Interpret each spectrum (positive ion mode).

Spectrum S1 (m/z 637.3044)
581.242 -- 999 (C29H43O8P2+); 393.084 -- 591 (C15H23O8P2+); 582.243 -- 380; 337.024 -- 372; 525.181 -- 364; 637.305 -- 258 (precursor); 526.185 -- 156; 147.114 -- 145; 583.247 -- 85; 394.094 -- 75; 469.112 -- 75; 239.044 -- 42 (C4H17O7P2+); 338.030 -- 37; 295.104 -- 34; 621.299 -- 34; 355.034 -- 31
Annotation?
Tentative composition C33H51O8P2+. (p = 0.58). It comes off at 488 s.
Chance of each structure for C33H50O8P2 [M+H]+: CC(C)(C)c1ccc(OP2(=O)OCC3(CO2)COP(=O)(Oc2ccc(C(C)(C)C)cc2C(C)(C)C)OC3)c(C(C)(C)C)c1 0.47 | something else 0.53

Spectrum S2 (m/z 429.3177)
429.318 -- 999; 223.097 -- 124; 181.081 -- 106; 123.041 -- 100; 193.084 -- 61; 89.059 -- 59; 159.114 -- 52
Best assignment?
Tentative composition C24H45O6+. A better scan would help confirm this. It comes off at 673 s.

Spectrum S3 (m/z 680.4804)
495.266 -- 999 (C30H40O4P+); 551.329 -- 998 (C34H48O4P+); 607.392 -- 752 (C38H56O4P+); 663.453 -- 491 (C42H64O4P+); 552.332 -- 400; 608.395 -- 355; 496.269 -- 308; 664.458 -- 218; 439.202 -- 213 (C26H32O4P+); 609.398 -- 79; 440.205 -- 77; 553.336 -- 69; 497.274 -- 56; 665.461 -- 53; 383.139 -- 36
Annotation?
[M+NH4]+ of C42H63O4P, probably Tris(2,4-di-tert-butylphenyl)phosphate, CC(C)(C)c1ccc(OP(=O)(Oc2ccc(C(C)(C)C)cc2C(C)(C)C)Oc2ccc(C(C)(C)C)cc2C(C)(C)C)c(C(C)(C)C)c1. Class: Organic phosphoric acids and derivatives. (p = 0.80). It comes off at 655 s.
Chance of each structure for C42H63O4P [M+NH4]+: Tris(2,4-di-tert-butylphenyl)phosphate, CC(C)(C)c1ccc(OP(=O)(Oc2ccc(C(C)(C)C)cc2C(C)(C)C)Oc2ccc(C(C)(C)C)cc2C(C)(C)C)c(C(C)(C)C)c1 0.80 | something else 0.20

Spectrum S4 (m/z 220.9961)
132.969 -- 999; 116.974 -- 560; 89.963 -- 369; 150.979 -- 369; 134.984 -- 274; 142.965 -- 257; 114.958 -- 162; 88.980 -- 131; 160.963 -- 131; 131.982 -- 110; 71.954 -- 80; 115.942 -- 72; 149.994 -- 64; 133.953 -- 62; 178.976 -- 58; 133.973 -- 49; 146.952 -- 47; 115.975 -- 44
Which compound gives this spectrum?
Likely inorganic or metal-containing ion. (p = 0.80). It comes off at 742 s.

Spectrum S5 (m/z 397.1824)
165.091 -- 999; 121.064 -- 991 (C8H9O+); 233.188 -- 677 (C16H25O+); 123.040 -- 614 (C5H8NaO2+); 89.060 -- 580 (C4H9O2+); 237.108 -- 563 (C11H18NaO4+); 251.128 -- 508; 271.154 -- 500 (C14H23O5+); 227.132 -- 449; 209.080 -- 436 (C11H13O4+); 397.181 -- 390 (precursor); 137.097 -- 356; 263.131 -- 356; 177.091 -- 334; 114.065 -- 330; 193.081 -- 330
Which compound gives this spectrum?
C18H30NaO8+; most likely C18H30O8 as [M+Na]+. No structure assigned. A better scan would help confirm this. (p = 0.90). It comes off at 641 s.

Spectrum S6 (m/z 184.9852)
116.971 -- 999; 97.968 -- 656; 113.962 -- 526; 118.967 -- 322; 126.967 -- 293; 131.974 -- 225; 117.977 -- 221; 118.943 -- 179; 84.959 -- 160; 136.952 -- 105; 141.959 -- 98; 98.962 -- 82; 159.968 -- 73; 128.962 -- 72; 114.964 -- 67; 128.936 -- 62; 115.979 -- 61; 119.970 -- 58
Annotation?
Likely inorganic or metal-containing ion. A better scan would help confirm this. (p = 0.78). It comes off at 733 s.

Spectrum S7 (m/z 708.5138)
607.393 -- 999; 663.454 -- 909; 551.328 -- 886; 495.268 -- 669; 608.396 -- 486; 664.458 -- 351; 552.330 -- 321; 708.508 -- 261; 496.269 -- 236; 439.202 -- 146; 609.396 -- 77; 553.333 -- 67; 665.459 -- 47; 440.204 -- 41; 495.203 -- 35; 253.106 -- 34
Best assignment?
Mass differences fit C2H7N to 663.454. Formula candidates: C51H66NO+, score 0.24. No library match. It comes off at 653 s.

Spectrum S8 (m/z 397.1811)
121.063 -- 999 (C8H9O+); 209.077 -- 579 (C9H14NaO4+); 133.085 -- 501 (C6H13O3+); 89.058 -- 455; 251.092 -- 444; 397.182 -- 437 (precursor); 114.065 -- 423; 205.093 -- 412; 237.107 -- 338 (C11H18NaO4+); 271.156 -- 338; 207.101 -- 320 (C12H15O3+); 267.118 -- 316 (C12H20NaO5+); 179.067 -- 302 (C8H12NaO3+); 177.113 -- 274
Identity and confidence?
Tentative composition C18H30NaO8+. A better scan would help confirm this. (p = 0.72). It comes off at 639 s.

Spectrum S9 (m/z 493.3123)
493.312 -- 999 (precursor); 193.084 -- 94 (C11H13O3+); 181.082 -- 89 (C8H14NaO3+); 237.110 -- 77; 123.040 -- 69 (C5H8NaO2+); 209.077 -- 61 (C9H14NaO4+); 121.062 -- 56 (C6H10NaO+); 295.148 -- 54; 149.098 -- 54; 221.113 -- 51 (C11H18NaO3+)
Identity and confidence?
Tentative composition C26H46NaO7+. (p = 0.71). It comes off at 707 s.

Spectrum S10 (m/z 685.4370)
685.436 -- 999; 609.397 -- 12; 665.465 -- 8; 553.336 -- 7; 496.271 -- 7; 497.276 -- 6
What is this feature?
Tentative composition C42H63NaO4P+. Another ion of the same compound would help confirm this. It comes off at 653 s.

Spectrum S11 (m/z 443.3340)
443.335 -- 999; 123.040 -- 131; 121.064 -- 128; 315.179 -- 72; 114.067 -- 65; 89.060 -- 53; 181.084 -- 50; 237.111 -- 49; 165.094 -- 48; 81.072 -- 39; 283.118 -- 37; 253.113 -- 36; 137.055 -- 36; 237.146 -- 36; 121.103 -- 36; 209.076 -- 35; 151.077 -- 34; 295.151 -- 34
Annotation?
Fragments with one fitting formula: 121.064 C8H9O+, 89.060 C4H9O2+. Often a marker: 89.060 (polyethylene glycol unit); isomers are possible. No formula scored well. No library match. It comes off at 647 s.

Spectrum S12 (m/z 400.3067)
400.312 -- 999; 121.064 -- 755 (C8H9O+); 271.154 -- 421 (C14H23O5+); 165.091 -- 330; 123.039 -- 266; 277.223 -- 261; 209.077 -- 239
Annotation?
Composition C22H42NO5+; not identified further. A better scan would help confirm this. (p = 0.93). It comes off at 708 s.

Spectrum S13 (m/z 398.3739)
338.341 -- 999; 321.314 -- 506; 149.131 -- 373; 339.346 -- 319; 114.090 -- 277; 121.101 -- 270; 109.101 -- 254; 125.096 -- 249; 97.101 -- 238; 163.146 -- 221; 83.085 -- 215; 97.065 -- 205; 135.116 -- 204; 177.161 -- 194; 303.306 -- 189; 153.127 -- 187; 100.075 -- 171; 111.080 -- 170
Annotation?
Fragments with one fitting formula: 153.127 C10H17O+, 149.131 C11H17+, 135.116 C10H15+, 125.096 C8H13O+, 121.101 C9H13+, 111.080 C7H11O+, 109.101 C8H13+, 97.101 C7H13+, 97.065 C6H9O+, 83.085 C6H11+. Formula candidates: C23H48N3O2+, score 0.31. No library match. It comes off at 549 s.

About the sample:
Organism or sample type: Homo sapiens
Acquired on: maXis
Material: urine
Treatment: storage in fridge for 24 hours
Study: Urine Storage Study 5.16.22
Keywords: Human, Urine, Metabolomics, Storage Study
